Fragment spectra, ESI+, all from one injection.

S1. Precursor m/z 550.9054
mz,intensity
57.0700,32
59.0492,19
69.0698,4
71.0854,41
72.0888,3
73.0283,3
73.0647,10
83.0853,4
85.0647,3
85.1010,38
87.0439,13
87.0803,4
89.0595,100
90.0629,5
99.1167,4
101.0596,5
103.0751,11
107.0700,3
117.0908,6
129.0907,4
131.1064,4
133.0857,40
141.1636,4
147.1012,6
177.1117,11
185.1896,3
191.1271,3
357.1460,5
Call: By mass alone: 89.0595 C4H9O2+, 87.0439 C4H7O2+, 85.1010 C6H13+, 71.0854 C5H11+, 59.0492 C3H7O+, 57.0700 C4H9+. No formula scored well. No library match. It comes off at 20.5 min.

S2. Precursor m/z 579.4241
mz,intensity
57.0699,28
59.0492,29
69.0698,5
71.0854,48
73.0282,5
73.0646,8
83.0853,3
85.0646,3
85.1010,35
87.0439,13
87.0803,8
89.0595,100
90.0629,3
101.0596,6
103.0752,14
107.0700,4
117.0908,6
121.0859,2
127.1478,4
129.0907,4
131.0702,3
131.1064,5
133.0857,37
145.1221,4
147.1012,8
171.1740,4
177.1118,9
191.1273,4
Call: Tentative formulas, best first: C34H59O7+ (score 0.78, explains 100%). The first would be C34H58O7 as [M+H]+. Assuming C34H59O7+: main product ions: 147.1012 C7H15O3+, 131.1064 C7H15O2+, 129.0907 C7H13O2+, 117.0908 C6H13O2+, 103.0752 C5H11O2+, 101.0596 C5H9O2+, 87.0803 C5H11O+, 87.0439 C4H7O2+, 85.1010 C6H13+, 73.0646 C4H9O+, 73.0282 C3H5O2+, 71.0854 C5H11+, 69.0698 C5H9+, 59.0492 C3H7O+, 57.0699 C4H9+. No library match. It comes off at 20.5 min.

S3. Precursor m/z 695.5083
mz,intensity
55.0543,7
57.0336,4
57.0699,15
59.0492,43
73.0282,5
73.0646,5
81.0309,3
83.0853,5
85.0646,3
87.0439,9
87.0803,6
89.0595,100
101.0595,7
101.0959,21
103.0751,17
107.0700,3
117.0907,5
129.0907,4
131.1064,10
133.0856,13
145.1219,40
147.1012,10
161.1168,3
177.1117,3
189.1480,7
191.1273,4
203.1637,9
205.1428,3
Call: Tentative formulas, best first: C40H71O9+ (score 0.70, explains 100%). The first would be C40H70O9 as [M+H]+. Assuming C40H71O9+: assigned ions: 203.1637 C11H23O3+, 189.1480 C10H21O3+, 147.1012 C7H15O3+, 145.1219 C8H17O2+, 131.1064 C7H15O2+, 117.0907 C6H13O2+, 103.0751 C5H11O2+, 101.0959 C6H13O+, 101.0595 C5H9O2+, 87.0803 C5H11O+, 87.0439 C4H7O2+, 83.0853 C6H11+, 73.0646 C4H9O+, 73.0282 C3H5O2+, 59.0492 C3H7O+, 57.0699 C4H9+, 57.0336 C3H5O+, 55.0543 C4H7+. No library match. It comes off at 20.5 min.

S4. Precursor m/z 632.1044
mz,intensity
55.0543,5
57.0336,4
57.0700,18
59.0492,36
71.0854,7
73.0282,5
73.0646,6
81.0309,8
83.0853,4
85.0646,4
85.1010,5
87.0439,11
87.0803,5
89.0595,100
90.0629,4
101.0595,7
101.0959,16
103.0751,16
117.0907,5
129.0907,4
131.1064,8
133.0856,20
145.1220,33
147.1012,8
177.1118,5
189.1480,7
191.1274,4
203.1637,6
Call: By mass alone: 89.0595 C4H9O2+, 87.0439 C4H7O2+, 73.0282 C3H5O2+, 71.0854 C5H11+, 59.0492 C3H7O+, 57.0700 C4H9+, 55.0543 C4H7+. Tentative formulas, best first: C19H26N3O21+ (score 0.12, explains 96%). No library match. It comes off at 20.5 min.

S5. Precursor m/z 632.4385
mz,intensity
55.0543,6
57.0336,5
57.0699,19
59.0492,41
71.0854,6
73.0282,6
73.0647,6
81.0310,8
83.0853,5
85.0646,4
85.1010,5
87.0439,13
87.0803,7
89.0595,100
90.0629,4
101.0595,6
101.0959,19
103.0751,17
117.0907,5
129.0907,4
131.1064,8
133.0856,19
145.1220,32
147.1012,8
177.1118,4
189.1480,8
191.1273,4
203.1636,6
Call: By mass alone: 89.0595 C4H9O2+, 87.0439 C4H7O2+, 73.0282 C3H5O2+, 71.0854 C5H11+, 59.0492 C3H7O+, 57.0699 C4H9+, 55.0543 C4H7+. Tentative formulas, best first: C33H62NO10+ (score 0.17, explains 96%). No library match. It comes off at 20.5 min.

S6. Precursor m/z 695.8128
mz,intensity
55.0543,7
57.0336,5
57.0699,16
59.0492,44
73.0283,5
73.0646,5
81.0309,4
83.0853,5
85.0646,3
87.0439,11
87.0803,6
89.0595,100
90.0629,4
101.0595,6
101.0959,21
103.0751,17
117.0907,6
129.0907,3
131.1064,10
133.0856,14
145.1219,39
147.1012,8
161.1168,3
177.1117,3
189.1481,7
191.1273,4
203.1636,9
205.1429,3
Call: By mass alone: 89.0595 C4H9O2+, 87.0439 C4H7O2+, 73.0283 C3H5O2+, 59.0492 C3H7O+, 57.0699 C4H9+, 55.0543 C4H7+. No formula scored well. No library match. It comes off at 20.5 min.

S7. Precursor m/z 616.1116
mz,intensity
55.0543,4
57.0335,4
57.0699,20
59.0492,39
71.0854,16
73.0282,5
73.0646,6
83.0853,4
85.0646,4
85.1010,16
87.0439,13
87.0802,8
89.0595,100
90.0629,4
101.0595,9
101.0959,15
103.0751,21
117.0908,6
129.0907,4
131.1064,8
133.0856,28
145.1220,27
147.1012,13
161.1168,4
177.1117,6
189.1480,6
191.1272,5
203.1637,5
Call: By mass alone: 89.0595 C4H9O2+, 87.0439 C4H7O2+, 85.1010 C6H13+, 71.0854 C5H11+, 59.0492 C3H7O+, 57.0699 C4H9+. Tentative formulas, best first: C24H26NO18+ (score 0.16, explains 100%). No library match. It comes off at 20.5 min.

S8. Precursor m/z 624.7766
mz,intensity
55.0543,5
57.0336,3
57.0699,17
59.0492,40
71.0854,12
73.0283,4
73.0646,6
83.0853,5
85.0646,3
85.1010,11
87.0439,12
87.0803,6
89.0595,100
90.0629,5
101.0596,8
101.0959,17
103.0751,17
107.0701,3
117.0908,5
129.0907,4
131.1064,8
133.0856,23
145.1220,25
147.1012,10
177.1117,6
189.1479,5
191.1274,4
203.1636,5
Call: By mass alone: 89.0595 C4H9O2+, 87.0439 C4H7O2+, 85.1010 C6H13+, 71.0854 C5H11+, 59.0492 C3H7O+, 57.0699 C4H9+, 55.0543 C4H7+. No formula scored well. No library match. It comes off at 20.6 min.

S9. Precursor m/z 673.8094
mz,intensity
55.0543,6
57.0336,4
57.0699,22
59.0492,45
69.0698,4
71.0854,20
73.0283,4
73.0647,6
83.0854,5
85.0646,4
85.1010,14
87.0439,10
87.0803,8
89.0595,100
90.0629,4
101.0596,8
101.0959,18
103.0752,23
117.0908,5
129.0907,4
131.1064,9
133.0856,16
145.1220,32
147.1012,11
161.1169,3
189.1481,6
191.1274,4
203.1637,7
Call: By mass alone: 89.0595 C4H9O2+, 87.0439 C4H7O2+, 85.1010 C6H13+, 71.0854 C5H11+, 59.0492 C3H7O+, 57.0699 C4H9+, 55.0543 C4H7+. No formula scored well. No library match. It comes off at 20.6 min.

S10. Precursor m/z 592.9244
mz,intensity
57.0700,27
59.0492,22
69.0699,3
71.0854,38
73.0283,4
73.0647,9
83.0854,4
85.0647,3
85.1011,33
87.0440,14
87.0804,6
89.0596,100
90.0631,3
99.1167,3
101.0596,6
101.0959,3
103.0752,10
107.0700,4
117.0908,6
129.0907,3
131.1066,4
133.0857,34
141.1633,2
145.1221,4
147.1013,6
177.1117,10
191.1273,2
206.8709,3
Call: By mass alone: 101.0596 C5H9O2+, 89.0596 C4H9O2+, 87.0804 C5H11O+, 87.0440 C4H7O2+, 85.1011 C6H13+, 71.0854 C5H11+, 59.0492 C3H7O+, 57.0700 C4H9+. No formula scored well. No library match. It comes off at 20.6 min.

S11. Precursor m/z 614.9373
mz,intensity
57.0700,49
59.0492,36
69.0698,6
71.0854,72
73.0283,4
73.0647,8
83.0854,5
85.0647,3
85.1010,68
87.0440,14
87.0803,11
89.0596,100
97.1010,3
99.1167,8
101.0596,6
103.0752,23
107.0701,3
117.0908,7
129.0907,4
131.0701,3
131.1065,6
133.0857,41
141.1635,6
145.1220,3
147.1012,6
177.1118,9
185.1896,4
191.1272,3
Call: By mass alone: 141.1635 C10H21+, 131.1065 C7H15O2+, 99.1167 C7H15+, 89.0596 C4H9O2+, 87.0440 C4H7O2+, 85.1010 C6H13+, 83.0854 C6H11+, 71.0854 C5H11+, 69.0698 C5H9+, 59.0492 C3H7O+, 57.0700 C4H9+. No formula scored well. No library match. It comes off at 20.6 min.

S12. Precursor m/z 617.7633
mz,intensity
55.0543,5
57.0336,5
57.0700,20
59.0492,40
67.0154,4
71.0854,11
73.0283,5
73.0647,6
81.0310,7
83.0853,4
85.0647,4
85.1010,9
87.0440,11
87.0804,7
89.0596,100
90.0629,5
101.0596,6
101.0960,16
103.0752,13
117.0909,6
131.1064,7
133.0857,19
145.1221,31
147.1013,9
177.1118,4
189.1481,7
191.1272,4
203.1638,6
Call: By mass alone: 117.0909 C6H13O2+, 89.0596 C4H9O2+, 87.0804 C5H11O+, 87.0440 C4H7O2+, 85.1010 C6H13+, 73.0283 C3H5O2+, 71.0854 C5H11+, 59.0492 C3H7O+, 57.0700 C4H9+, 55.0543 C4H7+. No formula scored well. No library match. It comes off at 20.6 min.

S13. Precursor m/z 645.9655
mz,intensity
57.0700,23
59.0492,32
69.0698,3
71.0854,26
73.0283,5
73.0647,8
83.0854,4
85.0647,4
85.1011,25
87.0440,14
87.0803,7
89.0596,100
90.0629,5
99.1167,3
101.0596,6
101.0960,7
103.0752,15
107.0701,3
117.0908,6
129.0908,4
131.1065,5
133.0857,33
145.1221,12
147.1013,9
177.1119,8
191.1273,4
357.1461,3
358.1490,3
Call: By mass alone: 89.0596 C4H9O2+, 87.0440 C4H7O2+, 85.1011 C6H13+, 73.0283 C3H5O2+, 71.0854 C5H11+, 59.0492 C3H7O+, 57.0700 C4H9+. No formula scored well. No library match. It comes off at 20.6 min.

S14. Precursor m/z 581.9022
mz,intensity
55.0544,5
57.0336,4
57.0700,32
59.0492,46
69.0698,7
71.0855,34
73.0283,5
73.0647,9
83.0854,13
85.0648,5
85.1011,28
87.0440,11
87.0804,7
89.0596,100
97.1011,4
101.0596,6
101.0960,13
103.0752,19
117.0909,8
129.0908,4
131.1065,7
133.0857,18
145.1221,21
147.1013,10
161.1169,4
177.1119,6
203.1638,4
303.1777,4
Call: By mass alone: 131.1065 C7H15O2+, 117.0909 C6H13O2+, 101.0596 C5H9O2+, 89.0596 C4H9O2+, 87.0804 C5H11O+, 87.0440 C4H7O2+, 85.1011 C6H13+, 83.0854 C6H11+, 71.0855 C5H11+, 69.0698 C5H9+, 59.0492 C3H7O+, 57.0700 C4H9+. No formula scored well. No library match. It comes off at 20.6 min.

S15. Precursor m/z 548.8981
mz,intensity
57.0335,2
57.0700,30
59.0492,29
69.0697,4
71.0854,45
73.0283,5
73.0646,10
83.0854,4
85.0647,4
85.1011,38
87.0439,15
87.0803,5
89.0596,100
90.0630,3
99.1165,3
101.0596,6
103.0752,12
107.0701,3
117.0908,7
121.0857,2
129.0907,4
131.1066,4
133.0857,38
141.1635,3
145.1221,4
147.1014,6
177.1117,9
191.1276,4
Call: By mass alone: 147.1014 C7H15O3+, 89.0596 C4H9O2+, 87.0439 C4H7O2+, 85.1011 C6H13+, 71.0854 C5H11+, 59.0492 C3H7O+, 57.0700 C4H9+. No formula scored well. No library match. It comes off at 20.6 min.

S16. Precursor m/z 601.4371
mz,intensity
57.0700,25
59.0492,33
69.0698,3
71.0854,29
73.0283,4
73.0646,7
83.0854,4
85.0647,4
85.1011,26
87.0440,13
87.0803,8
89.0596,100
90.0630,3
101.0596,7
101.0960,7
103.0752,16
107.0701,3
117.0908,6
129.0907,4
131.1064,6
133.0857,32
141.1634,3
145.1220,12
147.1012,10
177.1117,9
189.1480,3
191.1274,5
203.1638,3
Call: By mass alone: 89.0596 C4H9O2+, 87.0440 C4H7O2+, 85.1011 C6H13+, 71.0854 C5H11+, 59.0492 C3H7O+, 57.0700 C4H9+. No formula scored well. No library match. It comes off at 20.6 min.

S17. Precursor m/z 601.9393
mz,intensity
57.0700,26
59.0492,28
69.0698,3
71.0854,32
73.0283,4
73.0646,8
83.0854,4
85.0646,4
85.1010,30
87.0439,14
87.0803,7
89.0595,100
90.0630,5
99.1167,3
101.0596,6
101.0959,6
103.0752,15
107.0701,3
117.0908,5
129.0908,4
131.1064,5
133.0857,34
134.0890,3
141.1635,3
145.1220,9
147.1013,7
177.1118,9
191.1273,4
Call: By mass alone: 89.0595 C4H9O2+, 87.0439 C4H7O2+, 85.1010 C6H13+, 71.0854 C5H11+, 59.0492 C3H7O+, 57.0700 C4H9+. No formula scored well. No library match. It comes off at 20.7 min.

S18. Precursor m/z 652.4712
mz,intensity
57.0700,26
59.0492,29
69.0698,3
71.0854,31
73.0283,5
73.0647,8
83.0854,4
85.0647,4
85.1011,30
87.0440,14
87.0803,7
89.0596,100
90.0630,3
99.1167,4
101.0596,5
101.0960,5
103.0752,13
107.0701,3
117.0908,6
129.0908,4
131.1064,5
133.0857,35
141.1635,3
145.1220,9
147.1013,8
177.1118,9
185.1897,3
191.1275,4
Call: By mass alone: 89.0596 C4H9O2+, 87.0440 C4H7O2+, 85.1011 C6H13+, 71.0854 C5H11+, 59.0492 C3H7O+, 57.0700 C4H9+. No formula scored well. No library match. It comes off at 20.7 min.

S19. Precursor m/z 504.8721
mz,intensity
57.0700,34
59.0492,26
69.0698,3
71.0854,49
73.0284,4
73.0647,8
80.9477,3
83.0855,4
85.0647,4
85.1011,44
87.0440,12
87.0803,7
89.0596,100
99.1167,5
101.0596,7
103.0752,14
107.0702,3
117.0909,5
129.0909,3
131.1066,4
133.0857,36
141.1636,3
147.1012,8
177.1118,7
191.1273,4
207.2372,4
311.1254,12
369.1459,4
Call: By mass alone: 117.0909 C6H13O2+, 99.1167 C7H15+, 89.0596 C4H9O2+, 87.0440 C4H7O2+, 85.1011 C6H13+, 71.0854 C5H11+, 59.0492 C3H7O+, 57.0700 C4H9+. No formula scored well. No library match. It comes off at 20.7 min.

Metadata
MS platform: Q Exactive HF
Material: river surface water
Method: LC-HRMS Q Exactive HF, positive mode
Setting: river, Luxembourg monitoring
Extract: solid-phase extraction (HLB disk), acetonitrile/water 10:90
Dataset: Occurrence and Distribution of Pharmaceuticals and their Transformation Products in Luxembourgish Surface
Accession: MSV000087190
